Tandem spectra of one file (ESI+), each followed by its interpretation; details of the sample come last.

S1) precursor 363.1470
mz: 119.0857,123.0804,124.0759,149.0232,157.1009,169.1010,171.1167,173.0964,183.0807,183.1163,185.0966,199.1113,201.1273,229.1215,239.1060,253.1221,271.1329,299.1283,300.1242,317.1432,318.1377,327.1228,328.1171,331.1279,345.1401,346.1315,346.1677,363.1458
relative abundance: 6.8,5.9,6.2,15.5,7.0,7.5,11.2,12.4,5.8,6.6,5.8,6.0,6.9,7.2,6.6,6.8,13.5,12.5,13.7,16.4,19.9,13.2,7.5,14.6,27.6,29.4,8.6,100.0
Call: Precursor loses CH2O2 to 317.1432. By mass alone: 171.1167 C13H15+, 169.1010 C13H13+, 157.1009 C12H13+, 119.0857 C9H11+. No formula scored well. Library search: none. Eluted at 3.8 min.

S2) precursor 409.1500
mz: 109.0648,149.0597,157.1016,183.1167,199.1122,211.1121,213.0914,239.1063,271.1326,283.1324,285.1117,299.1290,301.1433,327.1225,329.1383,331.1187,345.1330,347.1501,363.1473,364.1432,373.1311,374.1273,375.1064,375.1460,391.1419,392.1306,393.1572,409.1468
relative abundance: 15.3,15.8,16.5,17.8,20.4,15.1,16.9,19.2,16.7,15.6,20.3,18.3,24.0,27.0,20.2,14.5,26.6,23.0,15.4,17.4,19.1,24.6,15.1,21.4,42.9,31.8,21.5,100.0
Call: Likely formula C20H24O9 ([M+H]+, ion C20H25O9+). Eluted at 3.9 min.
Possible structures for C20H24O9 [M+H]+ (probability): Eurycomanone, C=C1C(O)C2(O)OCC34C(CC5C(C)=CC(=O)C(O)C5(C)C23)OC(=O)C(O)C14O (44%); CC1C(=O)OC2C(O)C34C5CC(C(C)(C)C)C36CC(=O)OC6OC4(C(=O)O5)C12O (8%); CC1C(=O)OC2CC34C5OC(=O)C3(OC3OC(=O)C(O)C34C(C(C)(C)C)C5O)C21 (6%); CC1=CC(=O)C(O)C2(C)C1CC1OC(=O)C(O)C3(O)C(C)C4(O)C(=O)OCC13C42 (5%); not listed (37%)
Assigned peaks: 109.0648 C7H9O+; 149.0597 C9H9O2+; 157.1016 C12H13+; 183.1167 C14H15+; 199.1122 C14H15O+; 211.1121 C15H15O+; 213.0914 C14H13O2+; 239.1063 C16H15O2+; 271.1326 C17H19O3+; 283.1324 C18H19O3+; 285.1117 C17H17O4+; 299.1290 C18H19O4+; 301.1433 C18H21O4+; 327.1225 C19H19O5+ loss of CH6O4; 329.1383 C19H21O5+ loss of CH4O4; 331.1187 C18H19O6+ loss of C2H6O3; 345.1330 C19H21O6+ loss of CH2O2 + H2O; 347.1501 C19H23O6+ loss of CH2O3; 375.1064 C19H19O8+ loss of CH6O; 409.1468 precursor

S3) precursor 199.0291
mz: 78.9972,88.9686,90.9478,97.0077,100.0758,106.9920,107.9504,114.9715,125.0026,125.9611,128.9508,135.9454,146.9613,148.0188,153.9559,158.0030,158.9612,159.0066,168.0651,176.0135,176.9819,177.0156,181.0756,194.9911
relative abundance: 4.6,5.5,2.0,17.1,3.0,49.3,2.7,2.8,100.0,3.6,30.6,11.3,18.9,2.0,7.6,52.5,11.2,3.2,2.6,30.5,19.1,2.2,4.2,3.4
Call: Reads as inorganic or metal-containing ion. A better scan would help confirm this. Eluted at 3.8 min.

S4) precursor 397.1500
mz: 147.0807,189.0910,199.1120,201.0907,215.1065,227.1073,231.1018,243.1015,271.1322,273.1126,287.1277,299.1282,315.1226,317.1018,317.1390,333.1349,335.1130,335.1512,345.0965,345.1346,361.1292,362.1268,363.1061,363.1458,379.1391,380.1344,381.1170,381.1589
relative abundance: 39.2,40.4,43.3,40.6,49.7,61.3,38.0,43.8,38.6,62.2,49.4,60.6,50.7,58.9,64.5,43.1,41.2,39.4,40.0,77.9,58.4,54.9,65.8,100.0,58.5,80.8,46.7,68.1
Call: Reads as metal adduct ion. Eluted at 3.8 min.

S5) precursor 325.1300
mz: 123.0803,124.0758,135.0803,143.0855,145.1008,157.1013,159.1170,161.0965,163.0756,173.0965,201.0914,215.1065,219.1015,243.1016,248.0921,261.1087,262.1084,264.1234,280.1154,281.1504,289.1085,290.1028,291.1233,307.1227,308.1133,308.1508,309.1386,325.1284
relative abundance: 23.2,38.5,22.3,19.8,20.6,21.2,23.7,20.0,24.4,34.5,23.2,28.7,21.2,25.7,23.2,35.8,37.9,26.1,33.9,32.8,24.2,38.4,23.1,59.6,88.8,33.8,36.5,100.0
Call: Probably not a sample metabolite as such: calcium adduct ion, CaC13H26O5Na+. Eluted at 3.7 min.

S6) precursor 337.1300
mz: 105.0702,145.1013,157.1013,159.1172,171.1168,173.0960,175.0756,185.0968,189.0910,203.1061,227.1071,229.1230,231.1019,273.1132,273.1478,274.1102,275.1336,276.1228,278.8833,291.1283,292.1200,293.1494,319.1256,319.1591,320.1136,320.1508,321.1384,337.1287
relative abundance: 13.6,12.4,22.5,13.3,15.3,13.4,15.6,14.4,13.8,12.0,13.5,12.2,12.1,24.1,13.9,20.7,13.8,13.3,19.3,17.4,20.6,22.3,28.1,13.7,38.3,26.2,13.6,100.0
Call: Precursor loses CH2O2 + H2O to 273.1132. By mass alone: 171.1168 C13H15+, 159.1172 C12H15+, 157.1013 C12H13+, 145.1013 C11H13+, 105.0702 C8H9+. No formula scored well. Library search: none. Eluted at 3.8 min.

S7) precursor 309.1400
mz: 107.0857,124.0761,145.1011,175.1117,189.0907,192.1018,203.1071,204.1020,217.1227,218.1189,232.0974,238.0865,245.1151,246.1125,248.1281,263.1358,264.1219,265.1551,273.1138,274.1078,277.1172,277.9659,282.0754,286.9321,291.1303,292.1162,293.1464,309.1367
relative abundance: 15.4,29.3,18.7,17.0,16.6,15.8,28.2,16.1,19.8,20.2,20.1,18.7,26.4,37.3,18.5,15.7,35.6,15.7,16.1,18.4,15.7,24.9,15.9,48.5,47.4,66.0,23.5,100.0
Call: Precursor loses H2O to 291.1303, CH2O2 to 263.1358. By mass alone: 145.1011 C11H13+, 124.0761 C7H10NO+, 107.0857 C8H11+. No formula scored well. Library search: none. Eluted at 3.8 min.

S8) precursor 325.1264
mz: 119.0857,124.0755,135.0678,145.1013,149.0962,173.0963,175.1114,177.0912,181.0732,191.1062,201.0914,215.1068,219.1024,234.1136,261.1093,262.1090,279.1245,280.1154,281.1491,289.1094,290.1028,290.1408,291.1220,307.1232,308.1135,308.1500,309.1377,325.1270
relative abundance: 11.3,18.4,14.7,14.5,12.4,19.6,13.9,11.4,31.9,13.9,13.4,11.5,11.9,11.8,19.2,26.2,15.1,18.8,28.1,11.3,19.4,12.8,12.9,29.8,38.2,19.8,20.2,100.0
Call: Probably not a sample metabolite as such: calcium adduct ion, CaC14H25N2O2S+. Eluted at 3.8 min.

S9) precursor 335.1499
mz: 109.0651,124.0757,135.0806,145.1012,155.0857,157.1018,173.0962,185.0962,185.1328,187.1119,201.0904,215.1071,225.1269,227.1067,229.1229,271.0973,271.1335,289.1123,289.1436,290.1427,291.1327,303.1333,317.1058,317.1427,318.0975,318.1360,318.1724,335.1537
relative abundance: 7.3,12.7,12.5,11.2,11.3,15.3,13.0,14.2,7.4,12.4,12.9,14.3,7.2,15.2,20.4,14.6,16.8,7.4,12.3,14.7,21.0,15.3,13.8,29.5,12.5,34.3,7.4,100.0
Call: Precursor loses CH2O2 to 289.1436, CH2O2 + H2O to 271.1335, C6H10O5 to 173.0962, C6H12O6 to 155.0857. By mass alone: 157.1018 C12H13+, 155.0857 C12H11+, 145.1012 C11H13+. No formula scored well. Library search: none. Eluted at 3.8 min.

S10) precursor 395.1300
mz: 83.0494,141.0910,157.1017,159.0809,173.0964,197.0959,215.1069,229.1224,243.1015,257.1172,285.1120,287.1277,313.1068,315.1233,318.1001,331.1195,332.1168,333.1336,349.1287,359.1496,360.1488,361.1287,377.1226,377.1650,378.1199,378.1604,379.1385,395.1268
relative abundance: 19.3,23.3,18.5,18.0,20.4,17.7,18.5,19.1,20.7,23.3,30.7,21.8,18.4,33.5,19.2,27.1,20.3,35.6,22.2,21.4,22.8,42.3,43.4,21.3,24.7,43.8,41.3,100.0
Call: Reads as metal adduct ion. Eluted at 3.9 min.

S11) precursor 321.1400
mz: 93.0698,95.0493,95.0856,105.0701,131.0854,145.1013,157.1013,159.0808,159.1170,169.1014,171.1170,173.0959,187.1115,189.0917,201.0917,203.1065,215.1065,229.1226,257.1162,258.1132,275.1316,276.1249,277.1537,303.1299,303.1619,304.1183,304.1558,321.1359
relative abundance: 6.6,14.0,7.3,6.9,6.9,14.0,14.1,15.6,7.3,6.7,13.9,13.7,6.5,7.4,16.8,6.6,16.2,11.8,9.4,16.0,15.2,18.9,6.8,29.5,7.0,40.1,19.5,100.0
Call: Reads as metal adduct ion. Eluted at 3.8 min.

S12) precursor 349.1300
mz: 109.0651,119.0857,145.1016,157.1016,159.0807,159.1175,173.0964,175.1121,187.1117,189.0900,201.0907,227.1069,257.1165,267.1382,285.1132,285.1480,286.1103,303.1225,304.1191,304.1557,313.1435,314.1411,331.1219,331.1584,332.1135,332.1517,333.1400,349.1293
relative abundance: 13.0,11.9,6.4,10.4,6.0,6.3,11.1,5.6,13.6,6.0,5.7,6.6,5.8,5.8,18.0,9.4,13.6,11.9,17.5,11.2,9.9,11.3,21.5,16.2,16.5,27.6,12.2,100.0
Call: Probably not a sample metabolite as such: calcium adduct ion, CaC16H22N4ONa+. Eluted at 3.8 min.

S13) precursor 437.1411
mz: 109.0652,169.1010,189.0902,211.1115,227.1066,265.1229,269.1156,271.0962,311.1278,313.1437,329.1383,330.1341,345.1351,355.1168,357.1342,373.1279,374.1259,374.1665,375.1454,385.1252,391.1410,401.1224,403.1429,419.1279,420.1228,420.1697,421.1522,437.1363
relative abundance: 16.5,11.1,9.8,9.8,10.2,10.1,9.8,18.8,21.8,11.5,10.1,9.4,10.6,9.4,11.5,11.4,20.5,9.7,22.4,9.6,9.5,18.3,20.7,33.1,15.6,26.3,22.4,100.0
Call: Tentative composition C21H25O10+. A better scan would help confirm this. Eluted at 3.7 min.
Assigned peaks: 109.0652 C7H9O+; 169.1010 C13H13+; 189.0902 C12H13O2+; 211.1115 C15H15O+; 227.1066 C15H15O2+; 265.1229 C18H17O2+; 269.1156 C17H17O3+; 271.0962 C16H15O4+; 311.1278 C19H19O4+; 313.1437 C19H21O4+; 329.1383 C19H21O5+; 345.1351 C19H21O6+ loss of C2H4O4; 355.1168 C20H19O6+ loss of CH6O4; 357.1342 C20H21O6+ loss of CH4O4; 373.1279 C20H21O7+ loss of CH2O2 + H2O; 375.1454 C20H23O7+ loss of CH2O3; 391.1410 C20H23O8+ loss of CH2O2; 401.1224 C21H21O8+ loss of 2 H2O

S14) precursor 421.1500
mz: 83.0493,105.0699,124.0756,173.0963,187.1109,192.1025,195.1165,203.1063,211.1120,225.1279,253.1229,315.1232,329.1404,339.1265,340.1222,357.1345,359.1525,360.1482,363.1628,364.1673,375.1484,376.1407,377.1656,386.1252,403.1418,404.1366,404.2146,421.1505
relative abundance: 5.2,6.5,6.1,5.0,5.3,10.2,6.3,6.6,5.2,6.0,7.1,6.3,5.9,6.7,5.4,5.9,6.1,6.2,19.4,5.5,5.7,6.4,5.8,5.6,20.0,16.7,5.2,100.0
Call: Tentative composition C21H25O9+. A better scan would help confirm this. Eluted at 3.8 min.

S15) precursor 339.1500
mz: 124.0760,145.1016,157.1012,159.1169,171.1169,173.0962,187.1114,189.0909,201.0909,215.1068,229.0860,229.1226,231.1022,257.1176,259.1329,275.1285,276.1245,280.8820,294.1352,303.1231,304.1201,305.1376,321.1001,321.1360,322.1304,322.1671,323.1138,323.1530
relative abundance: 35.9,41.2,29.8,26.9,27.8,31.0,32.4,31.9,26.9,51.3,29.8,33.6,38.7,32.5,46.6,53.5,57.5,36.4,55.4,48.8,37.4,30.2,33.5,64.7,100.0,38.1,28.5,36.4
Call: Probably not a sample metabolite as such: calcium adduct ion, CaC13H31O5S+. Eluted at 3.8 min.

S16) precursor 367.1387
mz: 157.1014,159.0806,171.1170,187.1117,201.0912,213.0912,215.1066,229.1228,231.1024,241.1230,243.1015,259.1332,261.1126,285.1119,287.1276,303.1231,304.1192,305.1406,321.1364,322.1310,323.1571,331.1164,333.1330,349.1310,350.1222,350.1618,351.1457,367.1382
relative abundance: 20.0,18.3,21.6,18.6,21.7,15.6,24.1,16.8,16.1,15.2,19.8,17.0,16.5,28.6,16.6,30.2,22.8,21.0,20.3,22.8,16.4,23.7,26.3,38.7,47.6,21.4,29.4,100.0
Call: Reads as metal adduct ion. Eluted at 3.8 min.

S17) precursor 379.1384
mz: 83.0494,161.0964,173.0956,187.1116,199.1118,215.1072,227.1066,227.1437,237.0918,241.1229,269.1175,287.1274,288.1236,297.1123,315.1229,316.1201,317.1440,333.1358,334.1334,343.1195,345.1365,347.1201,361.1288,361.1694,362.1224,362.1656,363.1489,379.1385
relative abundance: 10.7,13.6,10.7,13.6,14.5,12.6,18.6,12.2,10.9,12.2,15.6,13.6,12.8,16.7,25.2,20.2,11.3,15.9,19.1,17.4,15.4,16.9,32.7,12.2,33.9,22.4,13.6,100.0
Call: Likely formula C19H22O8 ([M+H]+, ion C19H23O8+). A better scan would help confirm this. Eluted at 3.8 min.
Assigned peaks: 83.0494 C5H7O+; 161.0964 C11H13O+; 173.0956 C12H13O+; 187.1116 C13H15O+; 199.1118 C14H15O+; 215.1072 C14H15O2+; 227.1066 C15H15O2+; 227.1437 C16H19O+; 237.0918 C16H13O2+; 241.1229 C16H17O2+; 269.1175 C17H17O3+; 287.1274 C17H19O4+ loss of C2H4O4; 297.1123 C18H17O4+ loss of CH6O4; 315.1229 C18H19O5+ loss of CH2O2 + H2O; 343.1195 C19H19O6+ loss of 2 H2O; 361.1288 C19H21O7+ loss of H2O; 379.1385 precursor

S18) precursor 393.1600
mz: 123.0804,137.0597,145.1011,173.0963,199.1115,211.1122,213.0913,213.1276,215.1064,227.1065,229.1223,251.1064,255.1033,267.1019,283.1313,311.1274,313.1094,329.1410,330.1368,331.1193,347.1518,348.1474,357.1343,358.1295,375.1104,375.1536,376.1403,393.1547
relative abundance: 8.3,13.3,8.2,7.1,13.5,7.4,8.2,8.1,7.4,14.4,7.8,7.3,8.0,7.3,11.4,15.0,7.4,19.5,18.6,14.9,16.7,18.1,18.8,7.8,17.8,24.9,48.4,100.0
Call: By mass alone: 145.1011 C11H13+. No formula scored well. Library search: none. Eluted at 3.8 min.

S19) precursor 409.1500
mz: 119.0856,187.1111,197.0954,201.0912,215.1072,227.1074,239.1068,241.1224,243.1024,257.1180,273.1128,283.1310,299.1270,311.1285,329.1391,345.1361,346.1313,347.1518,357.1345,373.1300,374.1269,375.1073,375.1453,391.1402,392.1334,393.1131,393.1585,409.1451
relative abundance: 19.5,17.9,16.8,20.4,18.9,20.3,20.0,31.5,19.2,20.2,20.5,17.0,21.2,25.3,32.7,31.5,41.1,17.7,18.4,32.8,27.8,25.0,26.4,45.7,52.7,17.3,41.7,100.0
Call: Precursor loses H2O to 391.1402, 2 H2O to 373.1300, CH2O2 + H2O to 345.1361. By mass alone: 119.0856 C9H11+. No formula scored well. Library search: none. Eluted at 3.8 min.

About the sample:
Source given for the study: environmental samples
Acquired on: Q Exactive
Preparation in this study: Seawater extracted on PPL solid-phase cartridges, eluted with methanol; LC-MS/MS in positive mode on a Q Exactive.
Run details: extract: PPL solid-phase extraction; method: positive mode; material: seawater dissolved organic matter
Project: Marine DOM Hawaii K-Bay Survey
